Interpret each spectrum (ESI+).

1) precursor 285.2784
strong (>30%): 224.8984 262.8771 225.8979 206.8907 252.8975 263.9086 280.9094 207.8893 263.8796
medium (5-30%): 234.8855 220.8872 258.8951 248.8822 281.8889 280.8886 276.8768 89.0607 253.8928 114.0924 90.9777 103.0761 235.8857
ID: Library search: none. No formula scored well. Small ions: 103.0761 C5H11O2+, 89.0607 C4H9O2+. Retention 10 s.

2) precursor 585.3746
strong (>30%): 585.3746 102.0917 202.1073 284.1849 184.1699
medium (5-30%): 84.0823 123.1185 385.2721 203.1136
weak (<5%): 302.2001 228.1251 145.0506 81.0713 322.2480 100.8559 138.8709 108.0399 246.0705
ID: Tentative composition C30H53N2O9+. Confidence 0.69. Retention 22 s.
Peaks:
- 102.0917 C5H12NO+
- 145.0506 C6H9O4+
- 184.1699 C11H22NO+
- 202.1073 C9H16NO4+
- 228.1251 C11H18NO4+
- 385.2721 C20H37N2O5+
- 585.3746 precursor
Candidates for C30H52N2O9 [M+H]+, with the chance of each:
- 10% CC1(C)CC(OC(=O)CCC(=O)OC2CC(C)(C)N(CCOC(=O)CCC(=O)O)C(C)(C)C2)CC(C)(C)N1CCO (in silico)
- 90% none of these

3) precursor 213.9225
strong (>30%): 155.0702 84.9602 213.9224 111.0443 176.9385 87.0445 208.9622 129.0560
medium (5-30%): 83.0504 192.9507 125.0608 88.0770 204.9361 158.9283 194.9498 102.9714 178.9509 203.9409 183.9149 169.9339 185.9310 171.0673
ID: Likely iron adduct ion: FeC5H3N2O2Cl+. Confidence 0.87. Retention 52 s.

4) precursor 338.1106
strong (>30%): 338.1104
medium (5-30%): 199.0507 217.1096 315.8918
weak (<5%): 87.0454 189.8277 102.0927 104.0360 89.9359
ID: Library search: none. No formula scored well. Small ions: 102.0927 C5H12NO+, 87.0454 C4H7O2+. Retention 183 s.

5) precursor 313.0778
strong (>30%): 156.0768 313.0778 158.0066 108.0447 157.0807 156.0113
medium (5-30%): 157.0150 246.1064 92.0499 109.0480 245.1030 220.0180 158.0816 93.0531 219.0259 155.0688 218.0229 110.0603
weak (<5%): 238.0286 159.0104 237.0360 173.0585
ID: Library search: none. No formula scored well. Small ions: 156.0768 C6H10N3O2+, 92.0499 C6H6N+. Retention 202 s.

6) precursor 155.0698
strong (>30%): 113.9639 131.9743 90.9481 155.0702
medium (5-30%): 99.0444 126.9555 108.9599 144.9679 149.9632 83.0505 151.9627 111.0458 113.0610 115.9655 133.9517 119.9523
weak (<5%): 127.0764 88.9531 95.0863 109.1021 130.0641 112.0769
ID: Tentative composition C8H11O3+. The call may need more than this one scan. Much of the strong signal is not assigned to this ion. Retention 205 s.

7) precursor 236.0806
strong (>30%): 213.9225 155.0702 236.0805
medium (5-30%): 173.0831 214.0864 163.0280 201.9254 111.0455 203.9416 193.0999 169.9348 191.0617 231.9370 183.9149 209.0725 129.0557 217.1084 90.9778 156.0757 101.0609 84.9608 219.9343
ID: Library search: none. No formula scored well. Small ions: 129.0557 C6H9O3+, 111.0455 C6H7O2+, 101.0609 C5H9O2+. Retention 206 s.

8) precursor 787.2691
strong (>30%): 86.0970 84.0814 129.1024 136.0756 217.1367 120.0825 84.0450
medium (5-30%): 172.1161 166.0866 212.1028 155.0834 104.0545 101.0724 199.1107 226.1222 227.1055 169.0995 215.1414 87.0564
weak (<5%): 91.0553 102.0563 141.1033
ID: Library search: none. No formula scored well. Small ions: 101.0724 C4H9N2O+, 87.0564 C3H7N2O+, 86.0970 C5H12N+, 84.0814 C5H10N+, 84.0450 C4H6NO+. Often a marker: 86.0970 (leucine or isoleucine immonium), 84.0814 (lysine or pipecolate immonium), 84.0450 (glutamate or glutamine fragment); isomers are possible. Retention 254 s.

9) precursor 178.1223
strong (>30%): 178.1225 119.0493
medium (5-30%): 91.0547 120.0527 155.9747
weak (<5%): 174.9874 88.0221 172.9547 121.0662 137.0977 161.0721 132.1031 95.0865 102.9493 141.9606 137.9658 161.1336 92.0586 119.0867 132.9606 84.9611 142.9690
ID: Tentative composition C11H16NO+. A better scan would help confirm this. Confidence 0.86. Retention 264 s.
Peaks:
- 91.0547 C7H7+ loss of C4H9NO
- 119.0493 C8H7O+ loss of C3H9N
- 121.0662 C8H9O+ loss of C3H7N
- 178.1225 precursor

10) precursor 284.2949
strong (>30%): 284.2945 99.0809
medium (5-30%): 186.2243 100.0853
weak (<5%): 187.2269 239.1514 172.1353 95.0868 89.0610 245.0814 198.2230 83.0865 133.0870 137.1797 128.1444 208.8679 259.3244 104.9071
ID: The ion is C18H38NO+. A better scan would help confirm this. Confidence 0.98. Retention 284 s.
Peaks:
- 99.0809 C6H11O+ loss of C12H27N
- 284.2945 precursor

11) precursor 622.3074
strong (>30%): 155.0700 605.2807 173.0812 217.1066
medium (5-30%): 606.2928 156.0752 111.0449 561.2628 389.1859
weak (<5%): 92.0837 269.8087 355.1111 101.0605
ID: Tentative composition C28H48NO14+. This ion alone may not settle the call. Retention 296 s.

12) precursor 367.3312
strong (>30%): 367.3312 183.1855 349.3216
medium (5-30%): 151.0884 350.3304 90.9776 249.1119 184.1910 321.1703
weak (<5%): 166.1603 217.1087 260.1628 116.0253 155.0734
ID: Tentatively 1,13-diazacyclotetracosane-2,14-dione, O=C1CCCCCCCCCCNC(=O)CCCCCCCCCCN1 (C22H42N2O2, [M+H]+). Confidence 0.54. Retention 315 s.
Peaks:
- 166.1603 C11H20N+
- 183.1855 C11H23N2+ loss of C11H20O2
- 349.3216 C22H41N2O+ loss of H2O
- 367.3312 precursor
Candidates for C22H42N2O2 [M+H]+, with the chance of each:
- 54% 1,13-diazacyclotetracosane-2,14-dione, O=C1CCCCCCCCCCNC(=O)CCCCCCCCCCN1
- 46% none of these

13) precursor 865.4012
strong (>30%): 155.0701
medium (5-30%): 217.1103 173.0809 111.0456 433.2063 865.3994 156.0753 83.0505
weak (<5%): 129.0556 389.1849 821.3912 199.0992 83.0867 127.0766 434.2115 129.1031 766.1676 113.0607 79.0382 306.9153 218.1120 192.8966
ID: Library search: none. No formula scored well. Small ions: 111.0456 C6H7O2+, 83.0505 C5H7O+. Retention 330 s.

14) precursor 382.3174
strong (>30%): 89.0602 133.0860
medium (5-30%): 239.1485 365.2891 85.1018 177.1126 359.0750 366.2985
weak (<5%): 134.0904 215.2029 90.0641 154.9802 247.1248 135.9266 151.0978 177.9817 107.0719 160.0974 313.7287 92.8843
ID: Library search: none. No formula scored well. Small ions: 89.0602 C4H9O2+, 85.1018 C6H13+. Often a marker: 89.0602 (polyethylene glycol unit); isomers are possible. Retention 341 s.

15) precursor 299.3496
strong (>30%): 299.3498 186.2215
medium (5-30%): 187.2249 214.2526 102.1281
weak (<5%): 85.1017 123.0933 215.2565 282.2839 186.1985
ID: Tentative composition C20H44N+. The selected precursor is its M+1 isotope peak. Confidence 0.55. Retention 348 s.

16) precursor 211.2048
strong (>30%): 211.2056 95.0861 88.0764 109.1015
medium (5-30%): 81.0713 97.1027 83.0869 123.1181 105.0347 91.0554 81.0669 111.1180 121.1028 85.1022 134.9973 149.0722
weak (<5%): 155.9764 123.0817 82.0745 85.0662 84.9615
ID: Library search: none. No formula scored well. Small ions: 109.1015 C8H13+, 95.0861 C7H11+, 85.1022 C6H13+. Retention 374 s.

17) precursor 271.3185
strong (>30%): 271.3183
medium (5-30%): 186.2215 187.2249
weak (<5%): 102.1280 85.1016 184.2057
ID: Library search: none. No formula scored well. Retention 384 s.

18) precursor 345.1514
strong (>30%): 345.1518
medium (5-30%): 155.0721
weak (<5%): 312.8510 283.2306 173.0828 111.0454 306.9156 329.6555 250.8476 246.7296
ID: Tentative composition C14H26NaO8+. This ion alone may not settle the call. Retention 413 s.

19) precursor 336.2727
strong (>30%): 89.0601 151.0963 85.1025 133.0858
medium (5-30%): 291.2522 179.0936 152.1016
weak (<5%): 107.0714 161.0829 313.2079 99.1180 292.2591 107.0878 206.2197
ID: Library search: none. No formula scored well. Losses from the precursor: CH3NO to 291.2522. Small ions: 89.0601 C4H9O2+, 85.1025 C6H13+. Often a marker: 89.0601 (polyethylene glycol unit); isomers are possible. Retention 417 s.

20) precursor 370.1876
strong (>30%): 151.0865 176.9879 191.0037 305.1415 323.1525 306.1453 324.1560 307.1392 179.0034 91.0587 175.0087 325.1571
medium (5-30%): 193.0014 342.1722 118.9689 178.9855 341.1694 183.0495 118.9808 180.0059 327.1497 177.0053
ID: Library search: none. No formula scored well. Retention 452 s.

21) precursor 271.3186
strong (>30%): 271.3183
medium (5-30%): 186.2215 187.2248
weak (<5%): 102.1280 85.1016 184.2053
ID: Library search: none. No formula scored well. Retention 467 s.

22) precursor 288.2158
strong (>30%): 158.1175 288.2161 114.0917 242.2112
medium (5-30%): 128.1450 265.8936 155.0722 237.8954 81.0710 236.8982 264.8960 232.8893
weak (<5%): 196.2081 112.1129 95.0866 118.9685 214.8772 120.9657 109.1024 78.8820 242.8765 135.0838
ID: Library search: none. No formula scored well. Losses from the precursor: CH2O2 to 242.2112. Small ions: 81.0710 C6H9+. Retention 480 s.

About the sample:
Source: Homo sapiens
Mass spectrometer: Q Exactive
Study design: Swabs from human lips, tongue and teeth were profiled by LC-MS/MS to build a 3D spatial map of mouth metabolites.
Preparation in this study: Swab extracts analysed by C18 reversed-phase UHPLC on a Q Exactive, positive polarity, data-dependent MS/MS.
Method: C18 RP-UHPLC, Q Exactive, positive mode
Material: mouth swab
Dataset: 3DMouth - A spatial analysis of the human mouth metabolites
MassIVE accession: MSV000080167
